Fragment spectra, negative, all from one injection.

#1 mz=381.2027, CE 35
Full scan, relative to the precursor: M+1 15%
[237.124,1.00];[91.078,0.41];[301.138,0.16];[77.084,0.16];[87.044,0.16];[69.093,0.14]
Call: By mass alone: 91.078 C4H11O2-, 87.044 C4H7O2-. Retention 14.8 min.

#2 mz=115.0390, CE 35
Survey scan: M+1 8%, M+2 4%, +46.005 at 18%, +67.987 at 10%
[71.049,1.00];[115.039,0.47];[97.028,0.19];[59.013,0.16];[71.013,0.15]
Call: Precursor loses H2O to 97.028, CO2 to 71.049. Fragments: 97.028 C5H5O2-, 71.049 C4H7O-. Likely formula C5H8O3 ([M-H]-, ion C5H7O3-). Retention 15.0 min.
Structure candidates for C5H8O3 [M-H]-, most likely first: 18% 5-oxopentanoate, O=CCCCC(=O)O; 7% Levulinic acid, CC(=O)CCC(=O)O; 6% 4-hydroxypent-2-enoic acid, CC(O)C=CC(=O)O; 4% 2-Methylacetoacetic acid, CC(=O)C(C)C(=O)O; 3% 5-hydroxypent-4-enoic acid, O=C(O)CCC=CO (in silico); 62% other

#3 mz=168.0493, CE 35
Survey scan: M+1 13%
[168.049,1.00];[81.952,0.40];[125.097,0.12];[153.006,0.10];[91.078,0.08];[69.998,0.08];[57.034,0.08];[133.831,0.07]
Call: By mass alone: 91.078 C4H11O2-, 57.034 C3H5O-. Retention 15.1 min.

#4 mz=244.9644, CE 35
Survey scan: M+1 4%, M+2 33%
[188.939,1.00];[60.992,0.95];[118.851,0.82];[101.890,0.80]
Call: Likely inorganic or metal-containing ion. Retention 15.2 min.

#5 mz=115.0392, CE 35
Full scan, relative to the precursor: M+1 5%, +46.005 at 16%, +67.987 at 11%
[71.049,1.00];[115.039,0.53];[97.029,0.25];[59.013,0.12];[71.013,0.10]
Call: Precursor loses H2O to 97.029, CO2 to 71.049. Likely formula C5H8O3 ([M-H]-, ion C5H7O3-). Retention 15.4 min.
Structure candidates for C5H8O3 [M-H]-, most likely first: 18% 5-oxopentanoate, O=CCCCC(=O)O; 7% Levulinic acid, CC(=O)CCC(=O)O; 6% 4-hydroxypent-2-enoic acid, CC(O)C=CC(=O)O; 4% 2-Methylacetoacetic acid, CC(=O)C(C)C(=O)O; 3% 5-hydroxypent-4-enoic acid, O=C(O)CCC=CO (in silico); 62% other

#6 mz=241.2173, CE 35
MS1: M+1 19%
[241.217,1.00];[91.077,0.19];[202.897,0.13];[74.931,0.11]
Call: Best ion formula, uncertain: C15H29O2-. Retention 15.6 min.

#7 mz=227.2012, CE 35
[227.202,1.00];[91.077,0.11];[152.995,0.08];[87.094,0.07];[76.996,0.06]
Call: Best ion formula, uncertain: C14H27O2-. The spectrum may be mixed. Retention 15.7 min.

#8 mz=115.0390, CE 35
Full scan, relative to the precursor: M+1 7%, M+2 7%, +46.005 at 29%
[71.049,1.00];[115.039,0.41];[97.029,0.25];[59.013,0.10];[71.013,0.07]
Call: Precursor loses H2O to 97.029, CO2 to 71.049. Likely formula C5H8O3 ([M-H]-, ion C5H7O3-). Retention 15.8 min.
Structure candidates for C5H8O3 [M-H]-, most likely first: 18% 5-oxopentanoate, O=CCCCC(=O)O; 7% Levulinic acid, CC(=O)CCC(=O)O; 6% 4-hydroxypent-2-enoic acid, CC(O)C=CC(=O)O; 4% 2-Methylacetoacetic acid, CC(=O)C(C)C(=O)O; 3% 5-hydroxypent-4-enoic acid, O=C(O)CCC=CO (in silico); 62% other

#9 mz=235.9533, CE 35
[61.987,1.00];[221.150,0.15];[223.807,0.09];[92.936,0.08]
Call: Likely inorganic or metal-containing ion. Retention 15.8 min.

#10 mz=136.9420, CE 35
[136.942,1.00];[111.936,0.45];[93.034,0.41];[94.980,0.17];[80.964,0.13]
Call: Likely inorganic or metal-containing ion. The spectrum may be mixed. Retention 15.9 min.

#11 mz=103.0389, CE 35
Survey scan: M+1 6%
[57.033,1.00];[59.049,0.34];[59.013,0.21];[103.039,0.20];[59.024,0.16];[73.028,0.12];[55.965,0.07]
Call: Precursor loses CH2O to 73.028, CO2 to 59.049, CH2O2 to 57.033. Ranked ion formulas (unconfirmed): C4H7O3- (78% of fragment height). If C4H7O3-: fragments: 73.028 C3H5O2-, 59.049 C3H7O-, 59.013 C2H3O2-, 57.033 C3H5O-. Retention 16.0 min.

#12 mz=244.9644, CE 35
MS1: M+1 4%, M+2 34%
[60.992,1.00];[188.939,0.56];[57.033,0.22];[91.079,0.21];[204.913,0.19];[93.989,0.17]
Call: Likely inorganic or metal-containing ion. Retention 16.0 min.

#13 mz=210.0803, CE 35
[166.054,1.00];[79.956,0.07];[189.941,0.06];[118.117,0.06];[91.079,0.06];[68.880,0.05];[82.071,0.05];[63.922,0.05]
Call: By mass alone: 91.079 C4H11O2-. Ranked ion formulas (unconfirmed): C7H16NO4S- (57% of fragment height). Retention 16.1 min.

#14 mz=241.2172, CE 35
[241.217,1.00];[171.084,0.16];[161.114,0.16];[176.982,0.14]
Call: Best ion formula, uncertain: C15H29O2-. Retention 16.1 min.

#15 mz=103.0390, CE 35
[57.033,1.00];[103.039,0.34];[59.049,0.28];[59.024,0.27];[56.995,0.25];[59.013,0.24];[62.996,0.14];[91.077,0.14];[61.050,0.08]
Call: Precursor loses CO2 to 59.049, CH2O2 to 57.033. Ranked ion formulas (unconfirmed): C4H7O3- (49% of fragment height). If C4H7O3-: fragments: 59.049 C3H7O-, 59.013 C2H3O2-, 57.033 C3H5O-. Retention 16.6 min.

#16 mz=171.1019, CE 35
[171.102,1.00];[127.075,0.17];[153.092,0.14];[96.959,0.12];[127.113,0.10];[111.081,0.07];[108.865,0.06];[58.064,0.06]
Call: Precursor loses H2O to 153.092, CO2 to 127.113, C2H4O2 to 111.081. Best ion formula, uncertain: C9H15O3-. The spectrum may be mixed. Retention 16.6 min.

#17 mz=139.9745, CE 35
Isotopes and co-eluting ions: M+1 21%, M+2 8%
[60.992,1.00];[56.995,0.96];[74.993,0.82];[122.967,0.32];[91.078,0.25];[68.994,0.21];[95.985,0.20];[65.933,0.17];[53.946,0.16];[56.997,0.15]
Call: Precursor loses CO2 to 95.985. By mass alone: 56.997 C2HO2-. Retention 16.6 min.

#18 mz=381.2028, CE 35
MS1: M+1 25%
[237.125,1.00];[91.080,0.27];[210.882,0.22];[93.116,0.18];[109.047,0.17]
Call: Best ion formula, uncertain: C19H29N2O6-. Retention 16.7 min.
Structure candidates for C18H28N2O4 [M+HCOO]-, most likely first: 30% Acebutolol, CCCC(=O)Nc1ccc(OCC(O)CNC(C)C)c(C(C)=O)c1; 70% other

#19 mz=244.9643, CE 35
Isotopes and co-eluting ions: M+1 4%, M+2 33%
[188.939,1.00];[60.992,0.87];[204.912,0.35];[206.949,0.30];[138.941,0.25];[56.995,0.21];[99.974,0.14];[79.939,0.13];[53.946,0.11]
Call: Likely inorganic or metal-containing ion. Retention 16.8 min.

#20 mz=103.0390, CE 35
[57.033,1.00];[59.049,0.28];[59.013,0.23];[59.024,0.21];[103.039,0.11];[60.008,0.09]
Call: Precursor loses CO2 to 59.049, CH2O2 to 57.033. Ranked ion formulas (unconfirmed): C4H7O3- (72% of fragment height). If C4H7O3-: fragments: 59.049 C3H7O-, 59.013 C2H3O2-, 57.033 C3H5O-. Retention 17.3 min.

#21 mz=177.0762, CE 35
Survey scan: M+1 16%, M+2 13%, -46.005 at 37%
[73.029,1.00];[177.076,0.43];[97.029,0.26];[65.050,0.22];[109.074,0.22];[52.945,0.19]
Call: Ranked ion formulas (unconfirmed): C7H13O5- (52% of fragment height). If C7H13O5-: main product ions: 97.029 C5H5O2-, 73.029 C3H5O2-. Retention 17.3 min.

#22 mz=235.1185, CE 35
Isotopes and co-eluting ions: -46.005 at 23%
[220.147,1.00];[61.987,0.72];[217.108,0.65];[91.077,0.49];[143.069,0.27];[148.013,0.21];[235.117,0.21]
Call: Precursor loses H2O to 217.108. By mass alone: 91.077 C4H11O2-. Retention 17.6 min.

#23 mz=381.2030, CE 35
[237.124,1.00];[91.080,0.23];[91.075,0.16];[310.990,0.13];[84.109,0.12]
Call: Best ion formula, uncertain: C19H29N2O6-. Retention 17.6 min.
Structure candidates for C18H28N2O4 [M+HCOO]-, most likely first: 30% Acebutolol, CCCC(=O)Nc1ccc(OCC(O)CNC(C)C)c(C(C)=O)c1; 70% other

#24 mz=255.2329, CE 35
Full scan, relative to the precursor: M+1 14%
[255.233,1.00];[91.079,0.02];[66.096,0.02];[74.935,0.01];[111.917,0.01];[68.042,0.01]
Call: Best ion formula, uncertain: C16H31O2-. Retention 17.6 min.

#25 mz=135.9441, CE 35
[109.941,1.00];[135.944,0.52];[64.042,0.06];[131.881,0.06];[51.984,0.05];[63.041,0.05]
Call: Likely inorganic or metal-containing ion. Retention 17.7 min.

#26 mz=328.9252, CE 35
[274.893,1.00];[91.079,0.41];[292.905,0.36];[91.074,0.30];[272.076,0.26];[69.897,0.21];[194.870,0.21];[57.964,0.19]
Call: Likely inorganic or metal-containing ion. Retention 17.8 min.

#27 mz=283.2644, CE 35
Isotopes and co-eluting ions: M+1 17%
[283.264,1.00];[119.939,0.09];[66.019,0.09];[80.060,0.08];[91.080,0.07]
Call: Best ion formula, uncertain: C18H35O2-. Retention 18.1 min.

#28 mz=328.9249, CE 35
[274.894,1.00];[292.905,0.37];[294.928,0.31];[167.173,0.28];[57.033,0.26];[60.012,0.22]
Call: Precursor loses 2 H2O to 292.905, 3 H2O to 274.894. By mass alone: 57.033 C3H5O-. Retention 18.3 min.

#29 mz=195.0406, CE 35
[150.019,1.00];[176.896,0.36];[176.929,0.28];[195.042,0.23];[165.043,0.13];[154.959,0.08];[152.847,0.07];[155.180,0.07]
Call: Precursor loses CH3NO to 150.019. Best ion formula, uncertain: C8H7N2O4-. The spectrum may be mixed. Retention 18.3 min.

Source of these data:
Organism: Mus musculus
Instrument: Thermo Q Exactive Orbitrap
Study design: Primary NK cells from human blood and mouse spleen were profiled by metabolomics either freshly isolated or after 3 days of IL-2/IL-15 culture. The design compares naive and cytokine-activated NK cells.
Sample: material: primary NK cells from spleen; treatment: IL-2 and IL-15 stimulation
Title: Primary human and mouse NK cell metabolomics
